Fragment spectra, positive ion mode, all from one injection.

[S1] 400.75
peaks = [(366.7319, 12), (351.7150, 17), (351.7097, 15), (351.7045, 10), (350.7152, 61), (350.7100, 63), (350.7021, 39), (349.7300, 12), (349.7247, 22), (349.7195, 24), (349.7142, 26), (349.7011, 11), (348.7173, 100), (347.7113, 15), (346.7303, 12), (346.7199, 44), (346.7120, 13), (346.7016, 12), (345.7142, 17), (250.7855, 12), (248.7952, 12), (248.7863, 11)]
Likely inorganic or metal-containing ion. Confidence 0.80. RT 32.6 min.

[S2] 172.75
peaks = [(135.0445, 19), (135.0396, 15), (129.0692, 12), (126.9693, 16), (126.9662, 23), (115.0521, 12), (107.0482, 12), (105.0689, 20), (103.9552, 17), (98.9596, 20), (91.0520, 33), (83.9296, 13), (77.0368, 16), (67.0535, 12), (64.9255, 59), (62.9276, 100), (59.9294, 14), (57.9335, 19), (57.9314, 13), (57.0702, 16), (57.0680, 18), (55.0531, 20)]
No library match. No formula scored well. RT 32.6 min.

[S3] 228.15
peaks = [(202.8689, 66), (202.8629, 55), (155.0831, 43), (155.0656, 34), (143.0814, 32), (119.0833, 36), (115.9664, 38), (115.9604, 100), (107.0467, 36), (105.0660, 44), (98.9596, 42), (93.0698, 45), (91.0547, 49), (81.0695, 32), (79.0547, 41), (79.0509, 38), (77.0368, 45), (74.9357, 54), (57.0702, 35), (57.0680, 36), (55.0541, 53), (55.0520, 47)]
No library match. No formula scored well. Fragments with one fitting formula: 93.0698 C7H9+, 91.0547 C7H7+, 81.0695 C6H9+, 79.0547 C6H7+, 57.0702 C4H9+, 55.0541 C4H7+. Possible markers: 91.0547 (benzyl or tropylium). RT 32.6 min.

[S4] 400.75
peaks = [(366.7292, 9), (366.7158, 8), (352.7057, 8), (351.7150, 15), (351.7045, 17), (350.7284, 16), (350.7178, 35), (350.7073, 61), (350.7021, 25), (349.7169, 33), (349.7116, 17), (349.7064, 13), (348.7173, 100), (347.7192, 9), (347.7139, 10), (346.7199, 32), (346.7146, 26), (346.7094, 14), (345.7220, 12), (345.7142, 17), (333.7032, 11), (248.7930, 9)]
Likely inorganic or metal-containing ion. Confidence 0.80. RT 32.6 min.

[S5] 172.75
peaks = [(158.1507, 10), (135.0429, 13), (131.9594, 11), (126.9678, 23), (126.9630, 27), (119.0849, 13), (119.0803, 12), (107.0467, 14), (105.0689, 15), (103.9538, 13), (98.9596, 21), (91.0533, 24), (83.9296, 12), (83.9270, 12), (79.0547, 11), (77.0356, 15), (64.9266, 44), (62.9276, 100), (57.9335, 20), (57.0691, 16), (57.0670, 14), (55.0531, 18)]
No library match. No formula scored well. RT 32.6 min.

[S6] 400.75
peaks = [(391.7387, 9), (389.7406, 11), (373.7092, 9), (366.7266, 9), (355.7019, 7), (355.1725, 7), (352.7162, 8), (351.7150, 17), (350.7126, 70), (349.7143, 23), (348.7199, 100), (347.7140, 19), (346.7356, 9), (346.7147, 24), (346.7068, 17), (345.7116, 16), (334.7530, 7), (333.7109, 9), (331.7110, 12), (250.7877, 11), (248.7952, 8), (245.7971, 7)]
Likely inorganic or metal-containing ion. Confidence 0.80. RT 32.7 min.

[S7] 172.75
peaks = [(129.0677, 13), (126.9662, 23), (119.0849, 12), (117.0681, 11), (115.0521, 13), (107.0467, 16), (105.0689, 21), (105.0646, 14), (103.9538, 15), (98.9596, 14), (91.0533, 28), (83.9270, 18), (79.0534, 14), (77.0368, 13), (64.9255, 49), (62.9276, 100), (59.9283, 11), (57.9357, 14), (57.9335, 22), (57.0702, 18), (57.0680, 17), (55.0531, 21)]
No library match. No formula scored well. RT 32.7 min.

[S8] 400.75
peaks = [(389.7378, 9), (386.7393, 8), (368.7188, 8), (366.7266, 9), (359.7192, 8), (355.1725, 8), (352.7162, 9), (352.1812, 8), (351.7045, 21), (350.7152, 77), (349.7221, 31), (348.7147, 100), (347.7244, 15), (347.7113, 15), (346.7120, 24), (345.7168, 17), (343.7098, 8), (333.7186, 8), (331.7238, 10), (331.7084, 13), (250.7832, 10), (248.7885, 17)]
Likely inorganic or metal-containing ion. Confidence 0.80. RT 32.7 min.

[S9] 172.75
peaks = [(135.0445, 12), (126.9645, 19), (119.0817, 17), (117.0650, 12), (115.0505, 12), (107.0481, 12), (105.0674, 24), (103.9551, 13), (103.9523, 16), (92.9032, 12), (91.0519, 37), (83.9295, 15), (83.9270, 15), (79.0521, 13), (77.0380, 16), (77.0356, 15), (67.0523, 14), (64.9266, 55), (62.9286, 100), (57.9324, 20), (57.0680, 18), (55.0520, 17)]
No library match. No formula scored well. RT 32.7 min.

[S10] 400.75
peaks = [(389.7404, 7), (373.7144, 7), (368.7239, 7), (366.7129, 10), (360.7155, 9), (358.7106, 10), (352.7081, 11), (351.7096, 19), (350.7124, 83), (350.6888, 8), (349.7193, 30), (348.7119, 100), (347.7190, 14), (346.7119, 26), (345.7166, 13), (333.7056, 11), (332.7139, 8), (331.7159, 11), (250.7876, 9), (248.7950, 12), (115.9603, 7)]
Likely inorganic or metal-containing ion. Confidence 0.80. RT 32.7 min.

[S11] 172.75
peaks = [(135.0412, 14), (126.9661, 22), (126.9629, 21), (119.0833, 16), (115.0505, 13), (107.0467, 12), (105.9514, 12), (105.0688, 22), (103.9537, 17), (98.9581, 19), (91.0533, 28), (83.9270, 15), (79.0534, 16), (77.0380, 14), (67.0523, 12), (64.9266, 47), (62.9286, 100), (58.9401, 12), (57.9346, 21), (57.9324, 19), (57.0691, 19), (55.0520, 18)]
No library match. No formula scored well. RT 32.7 min.

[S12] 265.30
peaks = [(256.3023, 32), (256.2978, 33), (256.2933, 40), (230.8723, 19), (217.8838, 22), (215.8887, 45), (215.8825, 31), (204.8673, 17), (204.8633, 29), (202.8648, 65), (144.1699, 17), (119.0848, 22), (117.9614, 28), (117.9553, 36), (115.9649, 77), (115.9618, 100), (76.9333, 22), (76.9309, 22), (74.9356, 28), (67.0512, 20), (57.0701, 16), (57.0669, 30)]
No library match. No formula scored well. Fragments with one fitting formula: 57.0701 C4H9+. RT 32.7 min.

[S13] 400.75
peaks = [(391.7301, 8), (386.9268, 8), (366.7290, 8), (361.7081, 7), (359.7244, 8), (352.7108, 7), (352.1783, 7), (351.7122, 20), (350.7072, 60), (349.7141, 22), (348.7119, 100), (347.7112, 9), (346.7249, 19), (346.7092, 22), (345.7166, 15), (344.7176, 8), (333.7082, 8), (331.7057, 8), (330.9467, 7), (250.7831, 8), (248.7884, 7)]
Likely inorganic or metal-containing ion. Confidence 0.80. RT 32.7 min.

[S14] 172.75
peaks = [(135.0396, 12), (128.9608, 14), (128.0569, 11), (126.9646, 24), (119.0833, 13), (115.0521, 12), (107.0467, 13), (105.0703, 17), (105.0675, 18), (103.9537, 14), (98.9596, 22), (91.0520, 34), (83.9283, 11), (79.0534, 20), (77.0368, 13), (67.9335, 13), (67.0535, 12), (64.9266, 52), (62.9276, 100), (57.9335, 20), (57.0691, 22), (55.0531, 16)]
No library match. No formula scored well. RT 32.7 min.

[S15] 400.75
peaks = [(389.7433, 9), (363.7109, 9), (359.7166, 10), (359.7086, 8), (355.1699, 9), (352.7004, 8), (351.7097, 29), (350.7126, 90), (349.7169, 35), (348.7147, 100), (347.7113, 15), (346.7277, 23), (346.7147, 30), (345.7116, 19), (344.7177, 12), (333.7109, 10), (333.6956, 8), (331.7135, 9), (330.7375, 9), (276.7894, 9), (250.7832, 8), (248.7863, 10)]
Likely inorganic or metal-containing ion. Confidence 0.80. RT 32.7 min.

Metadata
Study organism: Water
Preparation in this study: Passive sampler HLB disks freeze-dried, spiked with isotope-labelled standards, extracted with acetone, exchanged to methanol; reversed-phase LC-HRMS, pre-defined or in-house method.
Method: in-house method, reversed-phase LC-HRMS
Material: drinking water passive sampler extract
Repository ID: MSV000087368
